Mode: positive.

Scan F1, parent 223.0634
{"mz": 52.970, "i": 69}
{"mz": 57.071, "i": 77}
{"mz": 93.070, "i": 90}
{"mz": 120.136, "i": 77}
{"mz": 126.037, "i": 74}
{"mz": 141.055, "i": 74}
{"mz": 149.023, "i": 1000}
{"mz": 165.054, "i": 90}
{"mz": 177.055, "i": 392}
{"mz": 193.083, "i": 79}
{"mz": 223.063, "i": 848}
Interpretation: Reads as calcium adduct ion (CaC10H15O3+). Retention time: 2.1 min.

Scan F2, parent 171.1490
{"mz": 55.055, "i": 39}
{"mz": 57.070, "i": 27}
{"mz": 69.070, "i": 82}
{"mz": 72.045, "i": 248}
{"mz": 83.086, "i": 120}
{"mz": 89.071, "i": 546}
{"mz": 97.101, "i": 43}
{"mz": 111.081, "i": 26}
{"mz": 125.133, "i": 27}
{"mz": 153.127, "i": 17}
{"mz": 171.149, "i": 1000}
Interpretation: Tentatively 3-Cyclohexyl-1,1-dimethylurea, CN(C)C(=O)NC1CCCCC1 (C9H18N2O, [M+H]+). Retention time: 2.1 min.
Possible structures for C9H18N2O [M+H]+ (probability): 3-Cyclohexyl-1,1-dimethylurea, CN(C)C(=O)NC1CCCCC1: 0.62 | none of these: 0.38

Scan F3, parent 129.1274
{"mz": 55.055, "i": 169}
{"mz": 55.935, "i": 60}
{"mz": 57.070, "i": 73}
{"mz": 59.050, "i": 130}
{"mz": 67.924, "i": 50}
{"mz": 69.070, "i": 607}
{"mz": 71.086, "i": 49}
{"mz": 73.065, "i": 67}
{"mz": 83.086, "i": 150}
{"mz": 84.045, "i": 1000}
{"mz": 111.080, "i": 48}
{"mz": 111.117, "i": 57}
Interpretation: Precursor loses C2H6O to 83.086. C8H17O+; most likely C8H16O as [M+H]+. No structure assigned. Retention time: 2.1 min.
Possible structures for C8H16O [M+H]+ (probability): 1-Octen-3-ol, C=CC(O)CCCCC: 0.10 | 2,5-dimethylhexanal, CC(C)CCC(C)C=O: 0.03 | none of these: 0.87

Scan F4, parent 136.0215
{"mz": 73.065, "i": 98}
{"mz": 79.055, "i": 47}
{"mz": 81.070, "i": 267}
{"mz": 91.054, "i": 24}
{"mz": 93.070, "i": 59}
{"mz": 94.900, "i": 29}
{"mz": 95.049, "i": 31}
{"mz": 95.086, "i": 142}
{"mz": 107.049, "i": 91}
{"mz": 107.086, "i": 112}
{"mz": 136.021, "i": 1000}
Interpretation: Unassigned. Retention time: 2.1 min.

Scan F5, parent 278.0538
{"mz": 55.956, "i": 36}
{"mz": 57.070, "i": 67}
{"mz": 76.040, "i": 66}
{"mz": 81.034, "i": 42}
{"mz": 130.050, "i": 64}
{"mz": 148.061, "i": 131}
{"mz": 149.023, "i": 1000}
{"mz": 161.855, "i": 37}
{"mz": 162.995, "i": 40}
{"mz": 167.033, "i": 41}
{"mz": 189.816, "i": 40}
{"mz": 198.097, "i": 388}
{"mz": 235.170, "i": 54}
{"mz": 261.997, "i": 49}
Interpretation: Precursor loses SO3 to 198.097. Low-mass fragments fit 148.061 C5H10NO4+, 130.050 C5H8NO3+, 76.040 C2H6NO2+, 57.070 C4H9+. Retention time: 2.2 min.

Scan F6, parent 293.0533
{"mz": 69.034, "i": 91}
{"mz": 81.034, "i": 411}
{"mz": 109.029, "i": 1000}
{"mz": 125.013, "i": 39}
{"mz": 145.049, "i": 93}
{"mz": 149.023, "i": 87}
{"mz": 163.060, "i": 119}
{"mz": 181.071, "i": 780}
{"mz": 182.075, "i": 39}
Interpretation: Low-mass fragments fit 109.029 C6H5O2+, 81.034 C5H5O+, 69.034 C4H5O+. Ranked ion formulas (unconfirmed): C10H14ClN2O6+ (82% of fragment height). Retention time: 2.2 min.

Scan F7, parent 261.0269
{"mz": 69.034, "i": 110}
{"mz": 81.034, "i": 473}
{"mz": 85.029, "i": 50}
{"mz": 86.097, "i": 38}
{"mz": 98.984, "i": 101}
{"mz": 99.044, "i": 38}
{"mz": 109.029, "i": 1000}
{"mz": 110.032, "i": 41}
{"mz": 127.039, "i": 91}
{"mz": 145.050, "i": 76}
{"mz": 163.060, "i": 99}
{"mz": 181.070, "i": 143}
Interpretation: Precursor loses SO3 to 181.070. Low-mass fragments fit 127.039 C6H7O3+, 109.029 C6H5O2+, 85.029 C4H5O2+, 81.034 C5H5O+, 69.034 C4H5O+. Ranked ion formulas (unconfirmed): C9H10ClN2O5+ (72% of fragment height); C6H13O9S+ (70% of fragment height). Retention time: 2.2 min.

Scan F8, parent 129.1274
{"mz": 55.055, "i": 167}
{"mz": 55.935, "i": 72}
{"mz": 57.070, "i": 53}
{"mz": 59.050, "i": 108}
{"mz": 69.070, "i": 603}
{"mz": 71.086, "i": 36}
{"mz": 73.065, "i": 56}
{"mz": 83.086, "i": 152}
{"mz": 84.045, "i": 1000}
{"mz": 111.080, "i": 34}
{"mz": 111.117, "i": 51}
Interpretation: Precursor loses C2H6O to 83.086. C8H17O+; most likely C8H16O as [M+H]+. No structure assigned. Retention time: 2.2 min.
Possible structures for C8H16O [M+H]+ (probability): 1-Octen-3-ol, C=CC(O)CCCCC: 0.10 | 2,5-dimethylhexanal, CC(C)CCC(C)C=O: 0.03 | none of these: 0.87

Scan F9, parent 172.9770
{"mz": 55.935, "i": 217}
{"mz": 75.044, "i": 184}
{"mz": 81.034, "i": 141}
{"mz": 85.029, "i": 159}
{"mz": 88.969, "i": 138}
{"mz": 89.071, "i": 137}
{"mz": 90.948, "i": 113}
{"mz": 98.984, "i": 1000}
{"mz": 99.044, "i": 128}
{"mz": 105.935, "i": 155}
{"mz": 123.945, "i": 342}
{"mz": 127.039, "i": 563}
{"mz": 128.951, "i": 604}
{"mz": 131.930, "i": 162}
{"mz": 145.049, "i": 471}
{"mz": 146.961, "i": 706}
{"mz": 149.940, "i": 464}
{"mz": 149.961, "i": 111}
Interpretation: Likely inorganic or metal-containing ion. Retention time: 2.3 min.

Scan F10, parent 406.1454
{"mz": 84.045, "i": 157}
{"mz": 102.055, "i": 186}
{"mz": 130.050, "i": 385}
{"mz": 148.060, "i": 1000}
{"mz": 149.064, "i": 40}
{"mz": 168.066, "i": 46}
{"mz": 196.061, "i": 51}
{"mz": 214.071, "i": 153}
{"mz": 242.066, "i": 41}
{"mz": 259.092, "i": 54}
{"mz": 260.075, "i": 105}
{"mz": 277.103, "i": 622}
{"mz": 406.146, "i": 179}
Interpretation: Precursor loses C5H7NO3 to 277.103. Tentatively H-gamma-Glu-gamma-Glu-Glu-OH, NC(CCC(=O)NC(CCC(=O)NC(CCC(=O)O)C(=O)O)C(=O)O)C(=O)O (C15H23N3O10, [M+H]+). Likely class: Carboxylic acids and derivatives. Retention time: 2.3 min.
Possible structures for C15H23N3O10 [M+H]+ (probability): H-gamma-Glu-gamma-Glu-Glu-OH, NC(CCC(=O)NC(CCC(=O)NC(CCC(=O)O)C(=O)O)C(=O)O)C(=O)O: 0.56 | H-Glu-Glu-Glu-OH, NC(CCC(=O)O)C(=O)NC(CCC(=O)O)C(=O)NC(CCC(=O)O)C(=O)O: 0.06 | NC(CCC(=O)NC(CCC(=O)O)C(=O)NC(CCC(=O)O)C(=O)O)C(=O)O: 0.05 | NC(CCC(=O)O)C(=O)NC(CCC(=O)NC(CCC(=O)O)C(=O)O)C(=O)O: 0.03 | none of these: 0.30

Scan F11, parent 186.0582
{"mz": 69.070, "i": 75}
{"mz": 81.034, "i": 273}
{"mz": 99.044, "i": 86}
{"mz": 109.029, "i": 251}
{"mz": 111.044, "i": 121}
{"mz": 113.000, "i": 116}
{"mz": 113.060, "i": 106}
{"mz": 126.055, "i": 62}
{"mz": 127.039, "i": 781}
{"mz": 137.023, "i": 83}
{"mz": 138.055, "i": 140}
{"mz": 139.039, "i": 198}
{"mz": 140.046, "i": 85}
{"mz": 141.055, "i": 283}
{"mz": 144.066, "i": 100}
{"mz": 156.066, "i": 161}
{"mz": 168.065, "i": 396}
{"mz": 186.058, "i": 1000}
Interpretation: Precursor loses CH4S to 138.055. Low-mass fragments fit 138.055 C7H8NO2+, 113.060 C6H9O2+, 111.044 C6H7O2+, 109.029 C6H5O2+, 81.034 C5H5O+. Retention time: 2.3 min.

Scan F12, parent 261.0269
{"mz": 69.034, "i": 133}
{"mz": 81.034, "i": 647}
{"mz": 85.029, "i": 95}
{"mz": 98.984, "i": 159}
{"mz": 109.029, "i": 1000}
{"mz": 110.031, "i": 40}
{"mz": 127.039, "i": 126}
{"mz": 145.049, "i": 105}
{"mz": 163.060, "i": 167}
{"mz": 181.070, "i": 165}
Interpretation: Precursor loses SO3 to 181.070. Low-mass fragments fit 109.029 C6H5O2+, 85.029 C4H5O2+, 81.034 C5H5O+, 69.034 C4H5O+. Ranked ion formulas (unconfirmed): C8H10N2O6P+ (78% of fragment height); C9H10ClN2O5+ (78% of fragment height). Retention time: 2.3 min.

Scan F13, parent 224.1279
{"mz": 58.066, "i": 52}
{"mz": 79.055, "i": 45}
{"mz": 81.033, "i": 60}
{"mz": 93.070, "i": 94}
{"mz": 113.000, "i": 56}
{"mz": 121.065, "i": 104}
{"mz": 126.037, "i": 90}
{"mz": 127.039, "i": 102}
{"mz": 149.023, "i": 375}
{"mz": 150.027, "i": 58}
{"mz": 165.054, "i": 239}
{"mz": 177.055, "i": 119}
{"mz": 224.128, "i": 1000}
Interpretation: Precursor loses C3H9N to 165.054. Ion formula probably C12H18NO3+. The call may need more than this one scan. Retention time: 2.3 min.

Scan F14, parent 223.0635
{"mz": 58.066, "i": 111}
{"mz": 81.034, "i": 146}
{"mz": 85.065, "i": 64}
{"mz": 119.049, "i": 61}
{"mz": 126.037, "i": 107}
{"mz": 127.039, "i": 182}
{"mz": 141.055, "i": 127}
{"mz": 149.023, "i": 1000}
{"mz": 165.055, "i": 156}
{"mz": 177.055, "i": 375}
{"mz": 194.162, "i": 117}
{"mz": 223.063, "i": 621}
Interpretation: Reads as calcium adduct ion (CaC10H15O3+). A better scan would help confirm this. Retention time: 2.3 min.

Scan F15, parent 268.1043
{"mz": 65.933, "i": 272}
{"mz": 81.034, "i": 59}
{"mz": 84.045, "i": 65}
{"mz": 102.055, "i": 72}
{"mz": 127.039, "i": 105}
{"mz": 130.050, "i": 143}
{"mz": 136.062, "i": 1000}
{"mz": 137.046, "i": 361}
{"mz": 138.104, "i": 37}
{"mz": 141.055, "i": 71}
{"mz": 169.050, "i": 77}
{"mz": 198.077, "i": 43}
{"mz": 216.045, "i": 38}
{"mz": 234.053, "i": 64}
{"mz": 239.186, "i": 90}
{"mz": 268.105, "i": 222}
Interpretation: Precursor loses C5H8O4 to 136.062. [M+H]+ of C10H13N5O4; a weak lead is Adenosine, Nc1ncnc2c1ncn2C1OC(CO)C(O)C1O or something close to it. Retention time: 2.3 min.
Possible structures for C10H13N5O4 [M+H]+ (probability): Adenosine, Nc1ncnc2c1ncn2C1OC(CO)C(O)C1O: 0.23 | 2-(hydroxymethyl)-5-(2-imino-1H-purin-9-yl)oxolane-3,4-diol, N=c1nc2c(c[nH]1)ncn2C1OC(CO)C(O)C1O: 0.08 | 2-(6-aminopurin-9-yl)-5-methoxyoxolane-3,4-diol, COC1OC(n2cnc3c(N)ncnc32)C(O)C1O: 0.05 | 2-(6-aminopurin-9-yl)oxane-3,4,5-triol, Nc1ncnc2c1ncn2C1OCC(O)C(O)C1O: 0.03 | none of these: 0.61

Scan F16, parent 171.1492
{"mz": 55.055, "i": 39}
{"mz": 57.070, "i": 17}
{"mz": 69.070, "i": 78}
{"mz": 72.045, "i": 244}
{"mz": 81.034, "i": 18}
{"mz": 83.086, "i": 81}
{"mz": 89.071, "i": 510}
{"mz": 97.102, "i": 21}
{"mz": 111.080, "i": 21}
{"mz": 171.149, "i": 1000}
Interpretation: Tentatively 3-Cyclohexyl-1,1-dimethylurea, CN(C)C(=O)NC1CCCCC1 (C9H18N2O, [M+H]+). Retention time: 2.3 min.
Possible structures for C9H18N2O [M+H]+ (probability): 3-Cyclohexyl-1,1-dimethylurea, CN(C)C(=O)NC1CCCCC1: 0.61 | none of these: 0.39

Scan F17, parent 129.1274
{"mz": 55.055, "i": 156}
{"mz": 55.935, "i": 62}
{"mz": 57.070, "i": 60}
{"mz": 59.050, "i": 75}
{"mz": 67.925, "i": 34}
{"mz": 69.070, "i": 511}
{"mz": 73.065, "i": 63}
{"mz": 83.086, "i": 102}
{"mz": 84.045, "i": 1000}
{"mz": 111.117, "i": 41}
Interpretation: Precursor loses C2H6O to 83.086. C8H17O+; most likely C8H16O as [M+H]+. No structure assigned. Much of the strong signal is not assigned to this ion. Retention time: 2.4 min.

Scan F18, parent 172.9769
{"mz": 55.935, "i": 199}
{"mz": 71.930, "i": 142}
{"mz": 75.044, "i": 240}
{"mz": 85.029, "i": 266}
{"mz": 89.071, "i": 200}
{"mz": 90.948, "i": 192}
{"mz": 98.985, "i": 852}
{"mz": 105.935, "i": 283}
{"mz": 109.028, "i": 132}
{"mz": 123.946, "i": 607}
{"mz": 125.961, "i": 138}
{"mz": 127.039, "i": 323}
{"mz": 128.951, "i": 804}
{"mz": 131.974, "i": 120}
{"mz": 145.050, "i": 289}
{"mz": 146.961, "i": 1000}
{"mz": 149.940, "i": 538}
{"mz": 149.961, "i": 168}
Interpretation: Likely inorganic or metal-containing ion. Retention time: 2.4 min.

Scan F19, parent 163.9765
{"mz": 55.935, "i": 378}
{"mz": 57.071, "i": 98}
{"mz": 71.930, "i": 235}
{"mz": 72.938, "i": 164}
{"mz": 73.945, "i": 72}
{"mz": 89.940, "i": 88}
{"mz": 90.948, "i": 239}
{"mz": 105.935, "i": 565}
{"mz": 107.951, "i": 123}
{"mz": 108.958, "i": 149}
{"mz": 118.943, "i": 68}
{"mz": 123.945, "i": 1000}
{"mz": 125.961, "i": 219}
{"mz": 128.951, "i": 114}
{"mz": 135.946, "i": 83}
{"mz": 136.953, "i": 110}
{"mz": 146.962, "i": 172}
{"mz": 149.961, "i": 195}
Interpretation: Likely inorganic or metal-containing ion. Retention time: 2.4 min.

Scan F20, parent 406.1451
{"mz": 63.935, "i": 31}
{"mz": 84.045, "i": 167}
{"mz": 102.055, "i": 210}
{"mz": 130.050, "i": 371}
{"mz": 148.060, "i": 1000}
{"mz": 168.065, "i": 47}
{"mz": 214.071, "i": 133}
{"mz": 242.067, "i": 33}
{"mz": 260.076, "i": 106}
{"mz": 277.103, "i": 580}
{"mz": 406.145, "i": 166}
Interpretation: Precursor loses C5H7NO3 to 277.103. Tentatively H-gamma-Glu-gamma-Glu-Glu-OH, NC(CCC(=O)NC(CCC(=O)NC(CCC(=O)O)C(=O)O)C(=O)O)C(=O)O (C15H23N3O10, [M+H]+). Likely class: Carboxylic acids and derivatives. Retention time: 2.4 min.
Possible structures for C15H23N3O10 [M+H]+ (probability): H-gamma-Glu-gamma-Glu-Glu-OH, NC(CCC(=O)NC(CCC(=O)NC(CCC(=O)O)C(=O)O)C(=O)O)C(=O)O: 0.56 | H-Glu-Glu-Glu-OH, NC(CCC(=O)O)C(=O)NC(CCC(=O)O)C(=O)NC(CCC(=O)O)C(=O)O: 0.06 | NC(CCC(=O)NC(CCC(=O)O)C(=O)NC(CCC(=O)O)C(=O)O)C(=O)O: 0.05 | NC(CCC(=O)O)C(=O)NC(CCC(=O)NC(CCC(=O)O)C(=O)O)C(=O)O: 0.03 | none of these: 0.30

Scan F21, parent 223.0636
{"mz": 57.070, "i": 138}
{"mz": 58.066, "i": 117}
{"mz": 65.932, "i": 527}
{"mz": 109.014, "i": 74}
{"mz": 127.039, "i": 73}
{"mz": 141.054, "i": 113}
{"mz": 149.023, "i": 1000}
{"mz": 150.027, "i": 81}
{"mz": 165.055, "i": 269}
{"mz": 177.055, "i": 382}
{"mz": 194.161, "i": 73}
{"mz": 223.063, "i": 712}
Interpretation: Reads as calcium adduct ion (CaC10H15O3+). A better scan would help confirm this. Retention time: 2.4 min.

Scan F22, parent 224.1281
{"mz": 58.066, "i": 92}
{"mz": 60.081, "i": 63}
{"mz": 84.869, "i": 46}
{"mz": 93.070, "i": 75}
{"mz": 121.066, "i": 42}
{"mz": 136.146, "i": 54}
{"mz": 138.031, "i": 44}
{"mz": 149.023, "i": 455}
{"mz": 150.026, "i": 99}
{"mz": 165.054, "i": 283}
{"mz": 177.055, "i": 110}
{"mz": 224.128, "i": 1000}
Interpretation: Precursor loses C3H9N to 165.054. Ion formula probably C12H18NO3+. The call may need more than this one scan. Retention time: 2.4 min.

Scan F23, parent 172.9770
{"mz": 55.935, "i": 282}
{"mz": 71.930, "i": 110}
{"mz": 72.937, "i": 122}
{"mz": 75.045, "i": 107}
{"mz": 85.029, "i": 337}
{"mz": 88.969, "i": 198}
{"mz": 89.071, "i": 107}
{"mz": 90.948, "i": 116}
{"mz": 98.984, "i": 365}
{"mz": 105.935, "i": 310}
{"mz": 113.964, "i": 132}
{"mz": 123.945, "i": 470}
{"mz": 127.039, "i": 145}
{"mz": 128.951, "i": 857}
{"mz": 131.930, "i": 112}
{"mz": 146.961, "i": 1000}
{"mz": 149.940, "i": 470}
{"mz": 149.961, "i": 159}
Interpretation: Likely inorganic or metal-containing ion. Retention time: 2.5 min.

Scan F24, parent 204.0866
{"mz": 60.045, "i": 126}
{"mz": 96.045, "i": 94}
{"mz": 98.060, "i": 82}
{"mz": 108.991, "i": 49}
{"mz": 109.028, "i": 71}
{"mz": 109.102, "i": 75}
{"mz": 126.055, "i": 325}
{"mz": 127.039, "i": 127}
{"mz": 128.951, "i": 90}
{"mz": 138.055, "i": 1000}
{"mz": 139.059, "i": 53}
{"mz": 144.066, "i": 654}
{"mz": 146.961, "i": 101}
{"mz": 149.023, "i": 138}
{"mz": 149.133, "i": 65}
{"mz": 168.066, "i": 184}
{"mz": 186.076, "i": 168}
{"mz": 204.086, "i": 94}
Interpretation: Precursor loses H2O to 186.076, 2 H2O to 168.066, C2H4O2 to 144.066. [M+H-H2O]+ of C8H15NO6; probably N-acetylglucosamine, CC(=O)NC1C(O)OC(CO)C(O)C1O or a near isomer. Likely class: Organooxygen compounds. Retention time: 2.5 min.
Possible structures for C8H15NO6 [M+H-H2O]+ (probability): N-acetylglucosamine, CC(=O)NC1C(O)OC(CO)C(O)C1O: 0.44 | N-Acetyl-D-Mannosamine, CC(=O)NC(C=O)C(O)C(O)C(O)CO: 0.05 | none of these: 0.51

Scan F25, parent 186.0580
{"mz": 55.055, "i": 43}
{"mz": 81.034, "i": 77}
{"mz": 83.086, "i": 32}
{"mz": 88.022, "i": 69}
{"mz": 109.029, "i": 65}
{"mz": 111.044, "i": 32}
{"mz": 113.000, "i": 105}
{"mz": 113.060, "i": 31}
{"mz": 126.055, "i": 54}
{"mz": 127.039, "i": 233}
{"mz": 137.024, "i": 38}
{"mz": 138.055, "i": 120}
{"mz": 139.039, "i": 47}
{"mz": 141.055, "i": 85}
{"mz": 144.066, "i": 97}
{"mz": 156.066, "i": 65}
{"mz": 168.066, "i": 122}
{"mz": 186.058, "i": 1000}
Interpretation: Precursor loses CH4S to 138.055. Low-mass fragments fit 138.055 C7H8NO2+, 126.055 C6H8NO2+, 109.029 C6H5O2+, 81.034 C5H5O+, 55.055 C4H7+. Retention time: 2.5 min.

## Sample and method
Source: Pavona decussata
Acquired on: ThermoTM Q-ExactiveTM mass spectrometer
Preparation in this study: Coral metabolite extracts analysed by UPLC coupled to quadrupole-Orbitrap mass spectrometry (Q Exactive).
Sample metadata: material: coral
Title: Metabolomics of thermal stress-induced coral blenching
